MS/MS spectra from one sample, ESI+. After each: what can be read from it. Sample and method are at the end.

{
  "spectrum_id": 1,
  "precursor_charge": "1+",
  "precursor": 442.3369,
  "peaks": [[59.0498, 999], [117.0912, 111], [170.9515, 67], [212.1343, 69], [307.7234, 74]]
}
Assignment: [M+NH4]+ of C21H44O8; best candidate, uncertain: PPG (7), CC(O)COC(C)COC(C)COC(C)COC(C)COC(C)COC(C)CO. Estimated probability 0.68. RT = 495 s.
Fragment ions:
  m/z 59.0498 C3H7O+
  m/z 117.0912 C6H13O2+
Candidates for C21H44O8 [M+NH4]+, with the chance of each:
  PPG (7), CC(O)COC(C)COC(C)COC(C)COC(C)COC(C)COC(C)CO (0.68)
  none of these (0.32)

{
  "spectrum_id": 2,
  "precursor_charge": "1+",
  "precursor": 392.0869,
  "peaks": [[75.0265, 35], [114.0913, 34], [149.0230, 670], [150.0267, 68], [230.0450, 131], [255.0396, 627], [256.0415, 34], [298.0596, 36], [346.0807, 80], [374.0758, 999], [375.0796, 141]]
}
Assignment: C20H14N3O6+; most likely C20H13N3O6 as [M+H]+. No structure assigned. Estimated probability 0.86. RT = 495 s.
Fragment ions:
  m/z 149.0230 C8H5O3+
  m/z 230.0450 C12H8NO4+
  m/z 255.0396 C13H7N2O4+
  m/z 346.0807 C19H12N3O4+
  m/z 374.0758 C20H12N3O5+

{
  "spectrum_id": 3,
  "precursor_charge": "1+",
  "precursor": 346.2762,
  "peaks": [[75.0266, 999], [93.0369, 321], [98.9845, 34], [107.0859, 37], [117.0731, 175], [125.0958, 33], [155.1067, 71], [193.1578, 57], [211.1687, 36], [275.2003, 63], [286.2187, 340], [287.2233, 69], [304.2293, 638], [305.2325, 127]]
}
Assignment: Ion formula probably C19H40NO2S+. This scan alone may not settle the call. Estimated probability 0.66. RT = 498 s.
Fragment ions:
  m/z 75.0266 C3H7S+
  m/z 93.0369 C3H9OS+
  m/z 117.0731 C6H13S+
  m/z 155.1067 C9H15O2+
  m/z 286.2187 C16H32NOS+
  m/z 304.2293 C16H34NO2S+

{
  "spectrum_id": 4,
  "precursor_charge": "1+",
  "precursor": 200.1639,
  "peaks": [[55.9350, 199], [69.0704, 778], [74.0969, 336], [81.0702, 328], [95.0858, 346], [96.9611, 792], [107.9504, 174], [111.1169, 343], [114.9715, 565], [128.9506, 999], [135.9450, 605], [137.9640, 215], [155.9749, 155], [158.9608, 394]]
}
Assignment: Composition C11H22NO2+; not identified further. Much of the strong signal is not assigned to this ion. RT = 498 s

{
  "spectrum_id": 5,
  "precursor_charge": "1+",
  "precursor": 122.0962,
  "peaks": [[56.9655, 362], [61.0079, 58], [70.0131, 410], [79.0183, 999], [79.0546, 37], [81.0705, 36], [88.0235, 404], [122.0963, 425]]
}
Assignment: Composition C8H12N+; not identified further. This scan alone may not settle the call. Much of the strong signal is not assigned to this ion. RT = 498 s

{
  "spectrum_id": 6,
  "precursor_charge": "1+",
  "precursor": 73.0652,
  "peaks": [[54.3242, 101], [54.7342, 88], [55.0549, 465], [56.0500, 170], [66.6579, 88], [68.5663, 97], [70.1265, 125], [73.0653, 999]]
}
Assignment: Composition C4H9O+; not identified further. Possibly formed in the source. RT = 499 s

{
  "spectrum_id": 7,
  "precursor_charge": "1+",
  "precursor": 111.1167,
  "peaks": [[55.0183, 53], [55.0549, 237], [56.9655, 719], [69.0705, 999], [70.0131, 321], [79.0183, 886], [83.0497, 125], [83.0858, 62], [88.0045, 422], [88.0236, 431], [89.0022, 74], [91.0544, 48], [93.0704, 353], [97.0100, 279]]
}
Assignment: Composition C8H15+; not identified further. This scan alone may not settle the call. Much of the strong signal is not assigned to this ion. RT = 500 s

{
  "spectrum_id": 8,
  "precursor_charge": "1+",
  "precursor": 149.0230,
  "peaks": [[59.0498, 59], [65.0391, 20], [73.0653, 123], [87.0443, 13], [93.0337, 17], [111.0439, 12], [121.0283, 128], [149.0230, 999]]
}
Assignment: Composition C8H5O3+; not identified further. Possibly formed in the source. RT = 500 s

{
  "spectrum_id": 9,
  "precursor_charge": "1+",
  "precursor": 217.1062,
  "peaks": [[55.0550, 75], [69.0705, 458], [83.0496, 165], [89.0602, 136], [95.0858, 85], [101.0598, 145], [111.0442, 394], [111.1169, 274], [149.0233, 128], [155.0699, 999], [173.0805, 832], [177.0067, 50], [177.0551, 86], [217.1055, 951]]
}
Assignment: [M+H]+ of C10H16O5; best candidate, uncertain: Lactone G (AA-DEG), O=C1CCCCC(=O)OCCOCCO1. Estimated probability 0.65. RT = 501 s.
Fragment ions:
  m/z 55.0550 C4H7+
  m/z 69.0705 C5H9+
  m/z 83.0496 C5H7O+
  m/z 89.0602 C4H9O2+
  m/z 95.0858 C7H11+
  m/z 101.0598 C5H9O2+
  m/z 111.0442 C6H7O2+
  m/z 111.1169 C8H15+
  m/z 155.0699 C8H11O3+
  m/z 173.0805 C8H13O4+
  m/z 217.1055 C10H17O5+ precursor
Candidates, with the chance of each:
  Lactone G (AA-DEG), O=C1CCCCC(=O)OCCOCCO1 as [M+H]+ (0.65)
  bis(2-hydroxyethyl) hexanedioate, O=C(CCCCC(=O)OCCO)OCCO as [M+H-H2O]+ (0.07)
  6-[2-(2-hydroxyethoxy)ethoxy]-6-oxohexanoic acid, O=C(O)CCCCC(=O)OCCOCCO as [M+H-H2O]+ (0.06)
  none of these (0.22)

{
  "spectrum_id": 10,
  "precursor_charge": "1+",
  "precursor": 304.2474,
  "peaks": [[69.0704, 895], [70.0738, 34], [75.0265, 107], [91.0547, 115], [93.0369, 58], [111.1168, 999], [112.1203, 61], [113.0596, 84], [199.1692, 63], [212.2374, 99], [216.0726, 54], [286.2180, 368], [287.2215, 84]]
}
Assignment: [M+NH4]+ of C16H30O4, probably 2,2,4-Trimethyl-1,3-pentadienol diisobutyrate, CC(C)C(=O)OCC(C)(C)C(OC(=O)C(C)C)C(C)C. Class: Carboxylic acids and derivatives. Estimated probability 0.87. RT = 502 s.
Fragment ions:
  m/z 69.0704 C5H9+
  m/z 91.0547 C7H7+
  m/z 111.1168 C8H15+
  m/z 113.0596 C6H9O2+
  m/z 199.1692 C12H23O2+
  m/z 212.2374 C14H30N+
Candidates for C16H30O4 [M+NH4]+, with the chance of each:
  2,2,4-Trimethyl-1,3-pentadienol diisobutyrate, CC(C)C(=O)OCC(C)(C)C(OC(=O)C(C)C)C(C)C (0.87)
  none of these (0.13)

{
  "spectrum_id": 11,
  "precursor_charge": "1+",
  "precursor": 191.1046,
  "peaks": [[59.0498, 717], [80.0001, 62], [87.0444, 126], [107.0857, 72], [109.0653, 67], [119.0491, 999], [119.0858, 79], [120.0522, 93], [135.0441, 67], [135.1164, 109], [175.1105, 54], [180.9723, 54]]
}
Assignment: Ion formula probably C12H15O2+. Estimated probability 0.81. RT = 502 s.
Fragment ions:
  m/z 59.0498 C3H7O+
  m/z 87.0444 C4H7O2+
  m/z 107.0857 C8H11+
  m/z 109.0653 C7H9O+
  m/z 119.0491 C8H7O+
  m/z 119.0858 C9H11+
  m/z 135.0441 C8H7O2+
  m/z 135.1164 C10H15+

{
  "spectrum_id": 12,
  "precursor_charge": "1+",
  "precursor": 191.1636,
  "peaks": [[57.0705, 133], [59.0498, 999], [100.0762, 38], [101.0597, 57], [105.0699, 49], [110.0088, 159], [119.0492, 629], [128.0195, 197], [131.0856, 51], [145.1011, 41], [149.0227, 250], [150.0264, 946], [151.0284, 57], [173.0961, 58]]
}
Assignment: Ion formula probably C10H23O3+. Much of the strong signal is not assigned to this ion. RT = 504 s

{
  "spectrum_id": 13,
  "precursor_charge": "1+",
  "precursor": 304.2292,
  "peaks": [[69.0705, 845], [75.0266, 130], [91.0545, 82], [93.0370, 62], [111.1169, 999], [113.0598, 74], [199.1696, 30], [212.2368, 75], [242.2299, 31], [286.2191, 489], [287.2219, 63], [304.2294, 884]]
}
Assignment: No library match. Ranked ion formulas (unconfirmed): C16H34NO2S+ (score 0.64, explains 84%). The first would be C16H33NO2S as [M+H]+. Assuming C16H34NO2S+: fragments: 286.2191 C16H32NOS+, 212.2368 C14H30N+, 113.0598 C6H9O2+, 111.1169 C8H15+, 93.0370 C3H9OS+, 91.0545 C7H7+, 75.0266 C3H7S+, 69.0705 C5H9+. Mass differences fit H2O to 286.2191. RT = 504 s

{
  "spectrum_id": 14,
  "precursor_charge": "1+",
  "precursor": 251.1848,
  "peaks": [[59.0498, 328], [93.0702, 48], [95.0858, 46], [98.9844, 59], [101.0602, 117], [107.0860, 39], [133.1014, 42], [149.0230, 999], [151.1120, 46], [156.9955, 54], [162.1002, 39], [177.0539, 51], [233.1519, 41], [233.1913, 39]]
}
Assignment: Ion formula probably C12H27O5+. Much of the strong signal is not assigned to this ion. RT = 505 s

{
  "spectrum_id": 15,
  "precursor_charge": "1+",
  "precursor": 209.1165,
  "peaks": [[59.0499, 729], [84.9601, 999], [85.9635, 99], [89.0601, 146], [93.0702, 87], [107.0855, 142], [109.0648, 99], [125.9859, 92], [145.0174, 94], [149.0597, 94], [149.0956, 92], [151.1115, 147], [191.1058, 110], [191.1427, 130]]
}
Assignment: C12H17O3+; most likely C12H16O3 as [M+H]+. No structure assigned. Estimated probability 0.81. RT = 505 s.
Fragment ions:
  m/z 59.0499 C3H7O+
  m/z 93.0702 C7H9+
  m/z 107.0855 C8H11+
  m/z 109.0648 C7H9O+
  m/z 149.0597 C9H9O2+
  m/z 149.0956 C10H13O+
  m/z 151.1115 C10H15O+
  m/z 191.1058 C12H15O2+

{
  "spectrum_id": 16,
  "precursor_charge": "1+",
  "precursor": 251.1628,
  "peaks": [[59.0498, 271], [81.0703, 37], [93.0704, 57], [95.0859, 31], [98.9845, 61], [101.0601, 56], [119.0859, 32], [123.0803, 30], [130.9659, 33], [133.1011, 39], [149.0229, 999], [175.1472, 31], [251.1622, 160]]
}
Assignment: C15H23O3+; most likely C15H22O3 as [M+H]+. No structure assigned. Much of the strong signal is not assigned to this ion. RT = 505 s

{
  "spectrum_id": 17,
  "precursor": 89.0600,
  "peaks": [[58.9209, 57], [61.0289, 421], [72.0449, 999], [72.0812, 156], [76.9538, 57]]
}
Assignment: Ion formula probably C4H9O2+. This scan alone may not settle the call. Much of the strong signal is not assigned to this ion. RT = 506 s

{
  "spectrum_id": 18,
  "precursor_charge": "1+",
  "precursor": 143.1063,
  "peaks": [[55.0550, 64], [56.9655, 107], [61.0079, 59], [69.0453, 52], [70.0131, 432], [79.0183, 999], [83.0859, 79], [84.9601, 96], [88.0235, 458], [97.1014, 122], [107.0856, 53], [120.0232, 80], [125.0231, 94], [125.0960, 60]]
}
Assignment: C8H15O2+; most likely C8H14O2 as [M+H]+. No structure assigned. Much of the strong signal is not assigned to this ion. RT = 507 s

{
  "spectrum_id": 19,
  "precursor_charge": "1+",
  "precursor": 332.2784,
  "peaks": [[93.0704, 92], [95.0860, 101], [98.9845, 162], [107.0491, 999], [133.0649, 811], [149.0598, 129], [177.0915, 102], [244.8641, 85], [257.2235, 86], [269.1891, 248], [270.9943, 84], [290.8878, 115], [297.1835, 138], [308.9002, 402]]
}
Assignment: Ion formula probably C18H38NO4+. The call may need more than this one scan. Estimated probability 0.68. RT = 509 s.
Fragment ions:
  m/z 93.0704 C7H9+
  m/z 95.0860 C7H11+
  m/z 107.0491 C7H7O+
  m/z 133.0649 C9H9O+

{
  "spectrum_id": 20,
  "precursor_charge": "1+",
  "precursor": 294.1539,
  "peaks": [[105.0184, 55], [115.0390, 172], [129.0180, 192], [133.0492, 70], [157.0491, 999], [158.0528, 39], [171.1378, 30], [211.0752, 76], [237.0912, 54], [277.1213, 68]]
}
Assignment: [M+NH4]+ of C12H20O7, probably Triethyl citrate, CCOC(=O)CC(O)(CC(=O)OCC)C(=O)OCC. Class: Carboxylic acids and derivatives. Estimated probability 0.87. RT = 509 s.
Fragment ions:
  m/z 105.0184 C3H5O4+
  m/z 115.0390 C5H7O3+
  m/z 129.0180 C5H5O4+
  m/z 133.0492 C5H9O4+
  m/z 157.0491 C7H9O4+
Candidates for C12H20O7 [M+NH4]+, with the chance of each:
  Triethyl citrate, CCOC(=O)CC(O)(CC(=O)OCC)C(=O)OCC (0.87)
  none of these (0.13)

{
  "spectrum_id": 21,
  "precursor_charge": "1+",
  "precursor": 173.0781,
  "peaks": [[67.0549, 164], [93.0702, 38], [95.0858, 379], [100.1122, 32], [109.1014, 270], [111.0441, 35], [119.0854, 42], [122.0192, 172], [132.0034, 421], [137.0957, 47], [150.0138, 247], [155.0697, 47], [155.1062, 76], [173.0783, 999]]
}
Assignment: Ion formula probably C6H14NaO4+. This scan alone may not settle the call. Much of the strong signal is not assigned to this ion. RT = 510 s

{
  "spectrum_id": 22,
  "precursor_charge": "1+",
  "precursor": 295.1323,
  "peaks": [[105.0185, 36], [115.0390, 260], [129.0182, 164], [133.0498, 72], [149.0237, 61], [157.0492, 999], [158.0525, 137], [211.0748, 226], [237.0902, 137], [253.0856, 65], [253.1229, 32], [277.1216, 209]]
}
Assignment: Ion formula probably C19H19O3+. Much of the strong signal is not assigned to this ion. RT = 511 s

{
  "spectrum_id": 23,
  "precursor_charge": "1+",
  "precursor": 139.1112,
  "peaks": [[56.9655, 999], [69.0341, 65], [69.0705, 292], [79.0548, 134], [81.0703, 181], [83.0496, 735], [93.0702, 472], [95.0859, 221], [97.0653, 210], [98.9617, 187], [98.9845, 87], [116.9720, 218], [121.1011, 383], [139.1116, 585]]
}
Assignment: Composition C9H15O+; not identified further. Estimated probability 1.00. RT = 512 s.
Fragment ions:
  m/z 69.0341 C4H5O+
  m/z 69.0705 C5H9+
  m/z 79.0548 C6H7+
  m/z 81.0703 C6H9+
  m/z 83.0496 C5H7O+
  m/z 93.0702 C7H9+
  m/z 95.0859 C7H11+
  m/z 97.0653 C6H9O+
  m/z 121.1011 C9H13+
  m/z 139.1116 C9H15O+ precursor

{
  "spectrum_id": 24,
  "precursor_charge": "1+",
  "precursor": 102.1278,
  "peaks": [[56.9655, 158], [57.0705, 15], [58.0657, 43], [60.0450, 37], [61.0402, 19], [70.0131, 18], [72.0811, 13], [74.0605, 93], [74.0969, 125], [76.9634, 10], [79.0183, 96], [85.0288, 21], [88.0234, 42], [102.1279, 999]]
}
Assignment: Ion formula probably C6H16N+. RT = 512 s

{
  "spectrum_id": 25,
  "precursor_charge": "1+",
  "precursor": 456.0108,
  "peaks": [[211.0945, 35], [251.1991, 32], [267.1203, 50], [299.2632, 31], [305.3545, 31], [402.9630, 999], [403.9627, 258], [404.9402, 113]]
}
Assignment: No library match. No confident formula. RT = 512 s

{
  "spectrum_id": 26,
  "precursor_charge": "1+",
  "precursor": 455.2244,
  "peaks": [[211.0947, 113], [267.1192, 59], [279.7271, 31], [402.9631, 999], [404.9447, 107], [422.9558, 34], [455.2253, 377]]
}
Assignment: Composition C21H36NaO9+; not identified further. This scan alone may not settle the call. Much of the strong signal is not assigned to this ion. RT = 513 s

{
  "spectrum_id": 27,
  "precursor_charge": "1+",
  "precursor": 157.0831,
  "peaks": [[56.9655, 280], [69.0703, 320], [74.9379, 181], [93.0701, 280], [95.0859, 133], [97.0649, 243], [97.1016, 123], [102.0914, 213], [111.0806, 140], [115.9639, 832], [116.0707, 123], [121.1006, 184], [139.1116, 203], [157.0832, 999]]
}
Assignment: Ion formula probably C6H14NaO3+. This ion alone may not settle the call. Much of the strong signal is not assigned to this ion. RT = 514 s

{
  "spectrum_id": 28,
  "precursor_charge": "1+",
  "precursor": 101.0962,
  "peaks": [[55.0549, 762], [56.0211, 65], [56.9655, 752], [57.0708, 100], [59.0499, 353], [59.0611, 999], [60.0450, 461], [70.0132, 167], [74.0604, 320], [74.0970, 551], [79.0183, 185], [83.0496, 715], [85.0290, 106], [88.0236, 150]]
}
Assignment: C6H13O+; most likely C6H12O as [M+H]+. No structure assigned. Much of the strong signal is not assigned to this ion. RT = 514 s

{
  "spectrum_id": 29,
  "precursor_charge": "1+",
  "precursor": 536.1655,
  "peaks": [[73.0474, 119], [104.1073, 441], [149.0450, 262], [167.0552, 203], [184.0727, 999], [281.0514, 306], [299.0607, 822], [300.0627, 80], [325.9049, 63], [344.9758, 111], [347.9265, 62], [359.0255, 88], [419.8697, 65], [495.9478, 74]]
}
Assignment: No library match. No confident formula. Low-mass fragments fit 104.1073 C5H14NO+. Commonly read as 104.1073 (choline), though other structures fit. RT = 514 s

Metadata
The study covers: Bacteria, Fungi
Mass spectrometer: Q Exactive Plus
Study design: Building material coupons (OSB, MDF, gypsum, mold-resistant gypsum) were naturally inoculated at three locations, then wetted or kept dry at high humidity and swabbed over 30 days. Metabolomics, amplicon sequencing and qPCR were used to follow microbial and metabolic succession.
Material: building material coupon swab
Setting: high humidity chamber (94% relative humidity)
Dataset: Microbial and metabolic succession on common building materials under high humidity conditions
Tags: metabolomics, built environment
Accession: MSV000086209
